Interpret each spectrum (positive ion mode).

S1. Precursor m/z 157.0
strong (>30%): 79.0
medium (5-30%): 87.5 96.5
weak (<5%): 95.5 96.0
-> Ion formula probably C4H13O2S2+. Eluted at 0.9 min.

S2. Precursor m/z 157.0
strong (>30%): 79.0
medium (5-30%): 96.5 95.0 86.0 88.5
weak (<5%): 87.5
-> Ion formula C4H13O2S2+; adduct and structure open. Eluted at 1.1 min.

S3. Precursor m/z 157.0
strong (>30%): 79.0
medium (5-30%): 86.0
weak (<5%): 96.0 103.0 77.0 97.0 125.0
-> Ion formula probably C4H13O2S2+. A better scan would help confirm this. Eluted at 1.3 min.

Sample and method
Acquired on: Maxis II HD Bruker q-TOF
Preparation in this study: Pooled pure compounds per plate column, analysed by LC-ESI-MS/MS on a Maxis II HD Bruker q-TOF in positive mode with one LC method.
Study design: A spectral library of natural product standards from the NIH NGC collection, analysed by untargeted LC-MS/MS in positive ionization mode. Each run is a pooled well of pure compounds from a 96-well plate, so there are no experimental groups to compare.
This injection: run type: standard
Dataset: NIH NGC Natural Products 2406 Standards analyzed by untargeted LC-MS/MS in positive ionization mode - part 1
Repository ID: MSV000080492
